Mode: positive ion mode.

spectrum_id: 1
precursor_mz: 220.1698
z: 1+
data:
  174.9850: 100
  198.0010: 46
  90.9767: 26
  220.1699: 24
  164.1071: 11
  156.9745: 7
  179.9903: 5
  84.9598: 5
The ion is C14H22NO+. This scan alone may not settle the call. Much of the strong signal is not assigned to this ion. Elutes at 4.6 min.

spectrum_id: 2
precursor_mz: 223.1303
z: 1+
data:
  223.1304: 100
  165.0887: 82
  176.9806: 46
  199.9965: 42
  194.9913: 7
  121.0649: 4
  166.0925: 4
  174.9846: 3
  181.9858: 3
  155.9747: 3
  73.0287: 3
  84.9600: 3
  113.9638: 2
Best ion formula, uncertain: C11H20NaO3+. Elutes at 3.0 min.

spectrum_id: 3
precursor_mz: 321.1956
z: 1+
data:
  321.1961: 100  # C21H25N2O+ precursor
  201.1385: 36  # C13H17N2+
  121.0648: 24  # C8H9O+
  199.1328: 20
  105.0698: 7  # C8H9+
  84.0809: 5  # C5H10N+
  202.1418: 3
  93.0699: 2  # C7H9+
  107.0855: 2  # C8H11+
  67.0546: 1
Best ion formula, uncertain: C21H25N2O+. Confidence 0.65. Elutes at 3.9 min.

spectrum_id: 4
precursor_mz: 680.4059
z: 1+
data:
  89.0598: 100  # C4H9O2+
  117.0546: 85  # C5H9O3+
  87.0442: 63  # C4H7O2+
  133.0860: 60
  73.0287: 21  # C3H5O2+
  59.0496: 20  # C3H7O+
  177.1121: 14  # C8H17O4+
  161.0813: 9  # C7H13O4+
  131.0706: 8  # C6H11O3+
  117.0909: 5  # C6H13O2+
  447.3475: 5
  73.0650: 4  # C4H9O+
  103.0389: 4  # C4H7O3+
  103.0753: 4  # C5H11O2+
  90.0630: 4
  175.0964: 4  # C8H15O4+
  107.0702: 3
  113.0597: 3
Likely formula C29H58O16 ([M+NH4]+, ion C29H62NO16+). Likely class: Carboxylic acids and derivatives. Confidence 0.80. Elutes at 3.4 min.
Structure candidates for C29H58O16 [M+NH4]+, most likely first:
  O=C(O)CCOCCOCCOCCOCCOCCOCCOCCOCCOCCOCCOCCOCCOCCO 0.21
  COC(=O)COCCOCCOCCOCCOCCOCCOCCOCCOCCOCCOCCOCCOCCO 0.11
  O=COCCOCCOCCOCCOCCOCCOCCOCCOCCOCCOCCOCCOCCOCCO (in silico) 0.04
  not listed 0.64

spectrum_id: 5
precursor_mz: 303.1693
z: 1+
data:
  303.1700: 100  # C17H23N2O3+ precursor
  121.0648: 40  # C8H9O+
  183.1128: 34  # C9H15N2O2+
  231.1492: 24  # C14H19N2O+ (loss of C3H4O2)
  159.0917: 20  # C10H11N2+
  72.0810: 16  # C4H10N+
  97.0761: 13  # C5H9N2+
  285.1235: 9
  217.1338: 7  # C13H17N2O+ (loss of C4H6O2)
  111.0917: 7  # C6H11N2+
  232.1522: 7
  170.0600: 6  # C11H8NO+
  70.0654: 5  # C4H8N+
  160.0955: 5
  116.0706: 5  # C5H10NO2+
  114.0551: 5  # C5H8NO2+
  86.0965: 4  # C5H12N+
  132.0807: 4  # C9H10N+
Best ion formula, uncertain: C17H23N2O3+. This scan alone may not settle the call. Confidence 0.63. Elutes at 2.5 min.

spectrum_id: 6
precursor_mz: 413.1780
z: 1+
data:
  413.1781: 100  # C18H30NaO9+ precursor
  353.1570: 43  # C16H26NaO7+ (loss of C2H4O2)
  107.0856: 23  # C8H11+
  97.0648: 22  # C6H9O+
  79.0544: 21  # C6H7+
  89.0598: 20  # C4H9O2+
  293.1358: 16  # C14H22NaO5+
  133.1011: 15
  91.0543: 13  # C7H7+
  105.0699: 12  # C8H9+
  133.0859: 11
  149.0961: 11  # C10H13O+
  93.0699: 11  # C7H9+
  67.0546: 10  # C5H7+
  131.0855: 9  # C10H11+
  202.1073: 7
  87.0441: 7  # C4H7O2+
  83.0492: 6  # C5H7O+
Best ion formula, uncertain: C18H30NaO9+. Another ion of the same compound would help confirm this. Confidence 0.65. Elutes at 4.0 min.

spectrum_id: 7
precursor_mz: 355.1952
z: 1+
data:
  87.0441: 100  # C4H7O2+
  89.0597: 69  # C4H9O2+
  117.0546: 58  # C5H9O3+
  99.0440: 54  # C5H7O2+
  133.0858: 32
  59.0495: 18  # C3H7O+
  73.0286: 15  # C3H5O2+
  103.0389: 12  # C4H7O3+
  259.0753: 11
  125.0597: 7  # C7H9O2+
  100.0474: 5
  81.0335: 5  # C5H5O+
  177.1123: 4  # C8H17O4+
  131.0702: 4
  103.0752: 4
  143.0701: 4
  161.0804: 3
Likely formula C15H30O9 ([M+H]+, ion C15H31O9+). Confidence 0.88. Elutes at 2.6 min.
Structure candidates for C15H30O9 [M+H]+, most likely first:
  O=C(O)CCOCCOCCOCCOCCOCCOCCO 0.23
  COC(=O)COCCOCCOCCOCCOCCOCCO 0.06
  not listed 0.71

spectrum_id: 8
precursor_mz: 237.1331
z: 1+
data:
  103.0389: 100  # C4H7O3+
  131.0703: 84  # C6H11O3+
  213.9227: 13
  87.0441: 12  # C4H7O2+
  89.0598: 8  # C4H9O2+
  163.0965: 5  # C7H15O4+ (loss of C3H6O2)
  59.0495: 4  # C3H7O+
  55.9349: 4
  183.9121: 4
  121.0645: 3
  237.1328: 3  # C10H21O6+ precursor
  103.0751: 3
  201.9225: 3
Likely ethyl 2-[2-[2-(2-hydroxyethoxy)ethoxy]ethoxy]acetate, CCOC(=O)COCCOCCOCCO (C10H20O6, [M+H]+). Likely class: Carboxylic acids and derivatives. Confidence 0.74. Elutes at 2.3 min.
Structure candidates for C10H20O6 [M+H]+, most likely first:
  ethyl 2-[2-[2-(2-hydroxyethoxy)ethoxy]ethoxy]acetate, CCOC(=O)COCCOCCOCCO 0.74
  not listed 0.26

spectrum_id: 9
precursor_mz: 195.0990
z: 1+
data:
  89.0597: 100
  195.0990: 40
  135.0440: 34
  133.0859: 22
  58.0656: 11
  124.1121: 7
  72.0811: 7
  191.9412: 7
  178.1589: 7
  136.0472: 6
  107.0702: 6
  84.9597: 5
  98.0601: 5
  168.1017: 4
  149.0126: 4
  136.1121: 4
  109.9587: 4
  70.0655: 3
By mass alone: 107.0702 C4H11O3+, 89.0597 C4H9O2+, 72.0811 C4H10N+, 58.0656 C3H8N+. Formula: undetermined. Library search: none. Elutes at 2.0 min.

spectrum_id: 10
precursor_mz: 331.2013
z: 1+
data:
  331.2019: 100  # C19H27N2O3+ precursor
  211.1442: 41  # C11H19N2O2+
  121.0648: 28  # C8H9O+
  93.0700: 2  # C7H9+
  97.0760: 2  # C5H9N2+
  212.1473: 2
  149.0601: 2  # C9H9O2+
  271.1512: 1
Best ion formula, uncertain: C19H27N2O3+. Confidence 0.77. Elutes at 3.2 min.

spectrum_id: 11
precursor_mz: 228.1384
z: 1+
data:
  121.0648: 100  # C8H9O+
  108.0808: 60  # C7H10N+
  228.1384: 49  # C15H18NO+ precursor
  84.9598: 34
  191.9413: 32
  69.0702: 23  # C5H9+
  86.0964: 22  # C5H12N+
  201.0069: 21
  210.1124: 17
  219.0172: 16
  200.9474: 16
  205.9385: 16
  93.0697: 15  # C7H9+
  183.0784: 15
  57.0703: 15  # C4H9+
  70.0654: 14  # C4H8N+
  71.0857: 13  # C5H11+
  83.0854: 13  # C6H11+
Likely formula C15H17NO ([M+H]+, ion C15H18NO+). Confidence 0.79. Elutes at 2.0 min.

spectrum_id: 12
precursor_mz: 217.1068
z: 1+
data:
  155.0702: 100  # C8H11O3+ (loss of C2H6O2)
  173.0808: 84  # C8H13O4+ (loss of C2H4O)
  217.1067: 69  # C10H17O5+ precursor
  111.0440: 64  # C6H7O2+
  129.0545: 20  # C6H9O3+ (loss of C4H8O2)
  83.0492: 17  # C5H7O+
  101.0597: 16  # C5H9O2+
  89.0597: 14  # C4H9O2+
  171.1128: 12
  129.1021: 9
  199.0963: 9  # C10H15O4+ (loss of H2O)
  55.0547: 9  # C4H7+
  127.0752: 5  # C7H11O2+ (loss of C3H6O3)
  156.0736: 4
  174.0845: 4
  85.0648: 4
  84.9598: 3
[M+H]+ of C10H16O5; best candidate, uncertain: Lactone G (AA-DEG), O=C1CCCCC(=O)OCCOCCO1. Confidence 0.62. Elutes at 2.6 min.
Structure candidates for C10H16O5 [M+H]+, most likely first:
  Lactone G (AA-DEG), O=C1CCCCC(=O)OCCOCCO1 0.62
  not listed 0.38

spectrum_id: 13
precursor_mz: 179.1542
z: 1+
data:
  162.1278: 100  # C11H16N+ (loss of NH3)
  174.9849: 80
  179.1543: 29  # C11H19N2+ precursor
  70.0654: 26  # C4H8N+
  84.9598: 15
  110.0964: 13  # C7H12N+ (loss of C4H7N)
  163.1312: 7
  156.9744: 7
  175.9555: 5
  72.0811: 4
  102.9702: 3
  161.9581: 3
Likely formula C11H18N2 ([M+H]+, ion C11H19N2+). Confidence 0.74. Elutes at 2.4 min.

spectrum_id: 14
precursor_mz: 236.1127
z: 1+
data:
  159.0652: 100  # C7H11O4+ (loss of C2H7NO2)
  212.9643: 15
  57.0339: 9  # C3H5O+
  213.9226: 8
  184.9694: 5
  117.0547: 4  # C5H9O3+
  160.0683: 4
Likely triacetin, CC(=O)OCC(COC(C)=O)OC(C)=O (C9H14O6, [M+NH4]+). Confidence 0.71. Elutes at 2.9 min.
Structure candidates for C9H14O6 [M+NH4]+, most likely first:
  triacetin, CC(=O)OCC(COC(C)=O)OC(C)=O 0.71
  1,1-diacetyloxypropan-2-yl acetate, CC(=O)OC(C)C(OC(C)=O)OC(C)=O 0.09
  2,2-diacetyloxypropyl acetate, CC(=O)OCC(C)(OC(C)=O)OC(C)=O 0.04
  not listed 0.16

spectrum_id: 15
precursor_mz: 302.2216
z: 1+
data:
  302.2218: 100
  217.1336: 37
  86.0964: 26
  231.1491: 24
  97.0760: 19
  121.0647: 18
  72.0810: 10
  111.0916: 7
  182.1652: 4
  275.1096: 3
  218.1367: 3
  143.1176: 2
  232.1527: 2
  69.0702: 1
By mass alone: 111.0916 C6H11N2+, 97.0760 C5H9N2+, 86.0964 C5H12N+, 72.0810 C4H10N+. Candidate ion formulas, none certain: C18H28N3O+ (80% of fragment height). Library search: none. Elutes at 2.7 min.

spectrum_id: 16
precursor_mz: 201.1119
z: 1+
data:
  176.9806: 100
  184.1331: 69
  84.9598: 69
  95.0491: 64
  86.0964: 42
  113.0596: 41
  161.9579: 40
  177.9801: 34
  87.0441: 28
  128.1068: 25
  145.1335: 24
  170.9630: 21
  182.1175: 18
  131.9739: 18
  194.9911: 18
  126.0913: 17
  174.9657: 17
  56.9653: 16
By mass alone: 126.0913 C7H12NO+, 113.0596 C6H9O2+, 95.0491 C6H7O+, 87.0441 C4H7O2+. Formula: undetermined. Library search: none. Elutes at 2.0 min.

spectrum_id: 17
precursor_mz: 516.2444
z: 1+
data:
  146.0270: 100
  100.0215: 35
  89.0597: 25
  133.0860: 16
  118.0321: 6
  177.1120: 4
By mass alone: 89.0597 C4H9O2+. Candidate ion formulas, none certain: C25H42NO6S2+ (89% of fragment height). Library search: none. Elutes at 2.6 min.

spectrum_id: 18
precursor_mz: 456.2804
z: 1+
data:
  143.1068: 100  # C8H15O2+
  89.0598: 31  # C4H9O2+
  133.0861: 17
  199.1327: 11  # C11H19O3+
  103.0391: 8  # C4H7O3+
  87.0443: 6  # C4H7O2+
  243.1593: 6  # C13H23O4+
  244.1628: 6
  73.0286: 5  # C3H5O2+
  177.1122: 5  # C8H17O4+
  395.1646: 5
  67.0547: 4  # C5H7+
  109.1014: 4  # C8H13+
  335.1465: 4
  144.1104: 4
  95.0855: 4
  133.1012: 4
  134.0832: 4
Likely formula C20H38O10 ([M+NH4]+, ion C20H42NO10+). Confidence 0.75. Elutes at 4.5 min.
Structure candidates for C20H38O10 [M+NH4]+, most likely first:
  CCCCCC(=O)OCCOCCOCCOCCOCCOCCOCC(=O)O 0.36
  not listed 0.64

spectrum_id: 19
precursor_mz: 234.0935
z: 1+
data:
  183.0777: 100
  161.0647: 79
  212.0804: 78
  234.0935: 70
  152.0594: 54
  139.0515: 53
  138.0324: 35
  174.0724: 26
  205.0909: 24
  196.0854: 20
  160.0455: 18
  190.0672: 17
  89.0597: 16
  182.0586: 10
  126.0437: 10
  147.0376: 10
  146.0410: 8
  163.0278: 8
Losses from the precursor: C2H4O2 to 174.0724. By mass alone: 89.0597 C4H9O2+. Formula: undetermined. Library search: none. Elutes at 2.6 min.

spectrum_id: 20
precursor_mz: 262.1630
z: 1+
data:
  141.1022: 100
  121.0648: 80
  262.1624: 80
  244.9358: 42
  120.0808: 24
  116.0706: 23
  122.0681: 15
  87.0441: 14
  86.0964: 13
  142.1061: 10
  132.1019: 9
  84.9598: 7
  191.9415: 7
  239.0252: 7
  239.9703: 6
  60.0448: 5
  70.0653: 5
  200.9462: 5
Best ion formula, uncertain: C15H21N2O2+. The selected precursor is its M+1 isotope peak. Confidence 0.77. Elutes at 1.8 min.

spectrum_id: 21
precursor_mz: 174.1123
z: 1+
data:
  86.0965: 100  # C5H12N+ (loss of C3H4O3)
  132.1019: 29  # C6H14NO2+ (loss of C2H2O)
  128.1070: 21  # C7H14NO+ (loss of CH2O2)
  84.9598: 4
[M+H]+ of C8H15NO3; a weak lead is N-acetyl-l-leucine, CC(=O)NC(CC(C)C)C(=O)O or something close to it. Likely class: Carboxylic acids and derivatives. Confidence 0.63. Elutes at 2.3 min.
Structure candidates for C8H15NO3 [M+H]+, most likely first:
  N-acetyl-l-leucine, CC(=O)NC(CC(C)C)C(=O)O 0.63
  N-Acetyl-allo-isoleucine, CCC(C)C(NC(C)=O)C(=O)O 0.06
  N-acetyl-d-norleucine, CCCCC(NC(C)=O)C(=O)O 0.06
  not listed 0.25

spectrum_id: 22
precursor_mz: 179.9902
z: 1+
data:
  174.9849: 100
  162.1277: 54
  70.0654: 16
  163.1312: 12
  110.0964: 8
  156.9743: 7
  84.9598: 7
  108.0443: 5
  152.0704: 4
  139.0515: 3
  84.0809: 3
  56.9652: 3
Formula: undetermined. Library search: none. Elutes at 2.3 min.

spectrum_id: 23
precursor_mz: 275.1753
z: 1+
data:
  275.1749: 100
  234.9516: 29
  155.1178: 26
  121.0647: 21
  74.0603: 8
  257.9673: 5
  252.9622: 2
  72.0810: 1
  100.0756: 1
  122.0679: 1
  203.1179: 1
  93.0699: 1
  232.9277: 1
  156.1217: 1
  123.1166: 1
By mass alone: 155.1178 C8H15N2O+, 121.0647 C8H9O+, 74.0603 C3H8NO+, 72.0810 C4H10N+. Formula: undetermined. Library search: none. Elutes at 2.3 min.

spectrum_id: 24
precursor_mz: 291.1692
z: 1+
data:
  229.1335: 100  # C14H17N2O+ (loss of C2H6O2)
  291.1694: 51  # C16H23N2O3+ precursor
  121.0647: 35  # C8H9O+
  109.0760: 8  # C6H9N2+
  230.1371: 7
Likely formula C16H22N2O3 ([M+H]+, ion C16H23N2O3+). This scan alone may not settle the call. Confidence 0.78. Elutes at 2.5 min.
Structure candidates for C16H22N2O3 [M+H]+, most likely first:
  CN1CCC(C(=O)NC(Cc2ccccc2)C(=O)O)CC1 0.09
  3-phenyl-2-[(2-piperidin-4-ylacetyl)amino]propanoic acid, O=C(CC1CCNCC1)NC(Cc1ccccc1)C(=O)O (in silico) 0.04
  3-phenyl-2-(3-pyrrolidin-3-ylpropanoylamino)propanoic acid, O=C(CCC1CCNC1)NC(Cc1ccccc1)C(=O)O 0.03
  not listed 0.84

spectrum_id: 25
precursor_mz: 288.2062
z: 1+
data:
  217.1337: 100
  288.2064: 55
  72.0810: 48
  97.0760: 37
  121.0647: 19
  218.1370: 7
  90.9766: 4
Candidate ion formulas, none certain: C17H26N3O+ (78% of fragment height). The first would be C17H25N3O as [M+H]+. If C17H26N3O+: main product ions: 217.1337 C13H17N2O+, 121.0647 C8H9O+, 97.0760 C5H9N2+, 72.0810 C4H10N+. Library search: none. Elutes at 2.5 min.

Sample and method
Organism: Homo sapiens
Mass spectrometer: Q Exactive
Study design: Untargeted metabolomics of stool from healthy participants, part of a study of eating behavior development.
Clinical group: healthy
Material: stool
Extract: ethanol-water (9:1)
Method: C18 RP-UHPLC, Q Exactive, positive mode
Study: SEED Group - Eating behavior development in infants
